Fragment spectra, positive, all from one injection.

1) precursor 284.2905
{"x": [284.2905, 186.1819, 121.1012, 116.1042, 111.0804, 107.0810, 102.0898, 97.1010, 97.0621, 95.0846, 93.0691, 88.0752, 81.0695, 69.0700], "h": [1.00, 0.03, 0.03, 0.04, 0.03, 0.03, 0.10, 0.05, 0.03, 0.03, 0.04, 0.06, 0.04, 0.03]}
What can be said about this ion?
Low-mass fragments fit 81.0695 C6H9+, 69.0700 C5H9+. No formula scored well. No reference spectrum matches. RT 8.5 min.

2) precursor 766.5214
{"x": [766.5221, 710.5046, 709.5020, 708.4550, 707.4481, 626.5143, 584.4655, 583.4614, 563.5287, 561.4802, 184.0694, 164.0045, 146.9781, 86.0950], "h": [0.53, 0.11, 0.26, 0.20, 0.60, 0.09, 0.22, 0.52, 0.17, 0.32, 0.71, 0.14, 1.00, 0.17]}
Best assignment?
Mass differences fit C3H9N to 707.4481. Low-mass fragments fit 86.0950 C5H12N+. No formula scored well. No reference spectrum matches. RT 9.0 min.

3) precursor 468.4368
{"x": [468.4366, 370.3576, 369.3521, 368.3488, 329.3207, 328.3181, 312.2947, 311.2921, 123.1161, 102.0895, 85.0632], "h": [0.64, 0.04, 0.25, 1.00, 0.05, 0.16, 0.13, 0.63, 0.05, 0.16, 0.03], "annotation": ["precursor", "", "", "C23H46NO2+ (C6H12O lost)", "", "C20H42NO2+ (C9H16O lost)", "", "C20H39O2+ (C9H19NO lost)", "C9H15+", "", ""]}
Identity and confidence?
[M+H]+ of C29H57NO3; a weak lead is CCCCCCCCCCCCCCCCCC(=O)OCCN1C(C)(C)CC(O)CC1(C)C or something close to it. (p = 0.63). RT 7.9 min.
Candidates for C29H57NO3 [M+H]+, with the chance of each: 0.63 CCCCCCCCCCCCCCCCCC(=O)OCCN1C(C)(C)CC(O)CC1(C)C; 0.37 none of these

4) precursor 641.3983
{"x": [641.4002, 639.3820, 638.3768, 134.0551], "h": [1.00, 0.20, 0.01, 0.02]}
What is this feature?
Ion formula probably C36H58NaO8+. This scan alone may not settle the call. RT 8.4 min.

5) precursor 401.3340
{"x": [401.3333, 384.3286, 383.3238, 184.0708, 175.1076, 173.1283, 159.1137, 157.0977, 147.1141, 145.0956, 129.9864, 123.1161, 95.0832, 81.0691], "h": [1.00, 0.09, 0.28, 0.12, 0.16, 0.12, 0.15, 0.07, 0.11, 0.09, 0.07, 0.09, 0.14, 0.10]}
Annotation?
Mass differences fit H2O to 383.3238. Low-mass fragments fit 145.0956 C6H13N2O2+, 123.1161 C9H15+, 81.0691 C6H9+. No formula scored well. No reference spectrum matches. RT 8.9 min.

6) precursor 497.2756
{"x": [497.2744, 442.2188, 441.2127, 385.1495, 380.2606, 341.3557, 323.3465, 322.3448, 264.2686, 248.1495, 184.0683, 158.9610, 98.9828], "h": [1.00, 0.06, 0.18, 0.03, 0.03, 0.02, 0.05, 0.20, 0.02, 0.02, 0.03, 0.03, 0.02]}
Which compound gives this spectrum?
Ion formula probably C24H41N4O5S+. This scan alone may not settle the call. RT 7.8 min.

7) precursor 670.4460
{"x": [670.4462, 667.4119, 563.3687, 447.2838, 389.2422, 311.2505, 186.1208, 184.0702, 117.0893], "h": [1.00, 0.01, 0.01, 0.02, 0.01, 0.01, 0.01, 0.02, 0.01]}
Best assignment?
Ion formula probably C36H65NO8P+. This scan alone may not settle the call. RT 8.7 min.

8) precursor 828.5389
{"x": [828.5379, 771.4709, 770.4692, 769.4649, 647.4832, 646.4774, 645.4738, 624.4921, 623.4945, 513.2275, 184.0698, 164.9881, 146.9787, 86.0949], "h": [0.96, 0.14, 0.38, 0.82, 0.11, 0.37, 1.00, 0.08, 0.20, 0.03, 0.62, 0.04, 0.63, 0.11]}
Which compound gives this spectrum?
Mass differences fit C3H9N to 769.4649. Low-mass fragments fit 86.0949 C5H12N+. No formula scored well. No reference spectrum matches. RT 8.9 min.

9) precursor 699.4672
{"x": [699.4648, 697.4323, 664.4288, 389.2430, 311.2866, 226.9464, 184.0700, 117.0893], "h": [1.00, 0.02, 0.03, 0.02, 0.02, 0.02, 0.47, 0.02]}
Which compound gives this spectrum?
Ion formula probably C37H68N2O8P+. This scan alone may not settle the call. RT 8.9 min.

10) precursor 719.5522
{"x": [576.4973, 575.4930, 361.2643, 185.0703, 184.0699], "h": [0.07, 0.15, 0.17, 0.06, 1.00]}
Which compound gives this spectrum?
Ranked ion formulas (unconfirmed): C40H76N2NaO7+, score 0.08. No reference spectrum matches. RT 8.9 min.

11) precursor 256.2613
{"x": [256.2605, 116.1057, 88.0751], "h": [1.00, 0.04, 0.11], "annotation": ["precursor", "C6H14NO+ (C10H20 lost)", "C4H10NO+ (C12H24 lost)"]}
Best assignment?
Likely formula C16H33NO ([M+H]+, ion C16H34NO+). This scan alone may not settle the call. (p = 0.81). RT 7.7 min.
Candidates for C16H33NO [M+H]+, with the chance of each: 0.26 Palmitamide, CCCCCCCCCCCCCCCC(N)=O; 0.07 N-heptyl-7-methyloctanamide, CCCCCCCNC(=O)CCCCCC(C)C; 0.04 N-tetradecylacetamide, CCCCCCCCCCCCCCNC(C)=O; 0.63 none of these

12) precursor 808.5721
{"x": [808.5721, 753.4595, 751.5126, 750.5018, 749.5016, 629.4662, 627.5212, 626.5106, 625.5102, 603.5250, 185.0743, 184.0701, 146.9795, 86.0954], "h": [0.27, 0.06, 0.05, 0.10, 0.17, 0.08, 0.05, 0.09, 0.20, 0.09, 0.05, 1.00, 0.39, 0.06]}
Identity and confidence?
Ion formula probably C46H81NO8P+. What was isolated is the M+2 isotope of that ion. RT 8.4 min.

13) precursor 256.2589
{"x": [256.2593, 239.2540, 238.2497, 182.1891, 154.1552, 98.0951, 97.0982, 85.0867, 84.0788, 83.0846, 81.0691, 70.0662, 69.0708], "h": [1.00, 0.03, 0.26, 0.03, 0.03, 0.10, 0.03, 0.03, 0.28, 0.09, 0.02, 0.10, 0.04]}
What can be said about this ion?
No formula scored well. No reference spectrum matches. RT 8.7 min.

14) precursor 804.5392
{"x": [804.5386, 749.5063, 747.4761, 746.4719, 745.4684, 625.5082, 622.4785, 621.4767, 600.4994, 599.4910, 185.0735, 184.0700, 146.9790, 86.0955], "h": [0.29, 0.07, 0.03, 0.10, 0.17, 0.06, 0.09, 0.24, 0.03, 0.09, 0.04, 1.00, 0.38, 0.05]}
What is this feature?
Mass differences fit C3H9N to 745.4684. Low-mass fragments fit 86.0955 C5H12N+. No formula scored well. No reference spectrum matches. RT 8.6 min.

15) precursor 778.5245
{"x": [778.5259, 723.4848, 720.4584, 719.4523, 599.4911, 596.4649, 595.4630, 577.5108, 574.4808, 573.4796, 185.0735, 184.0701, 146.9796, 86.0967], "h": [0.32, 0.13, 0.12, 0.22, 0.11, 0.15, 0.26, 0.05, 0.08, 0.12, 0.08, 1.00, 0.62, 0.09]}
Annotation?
Mass differences fit C3H9N to 719.4523. Low-mass fragments fit 86.0967 C5H12N+. No formula scored well. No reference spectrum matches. RT 8.4 min.

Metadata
Organism: Mus musculus
Acquired on: impact
Preparation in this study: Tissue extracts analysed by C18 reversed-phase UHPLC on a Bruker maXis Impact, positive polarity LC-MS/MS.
Sample: material: vagina; method: C18 RP-UHPLC positive maXis Impact
Repository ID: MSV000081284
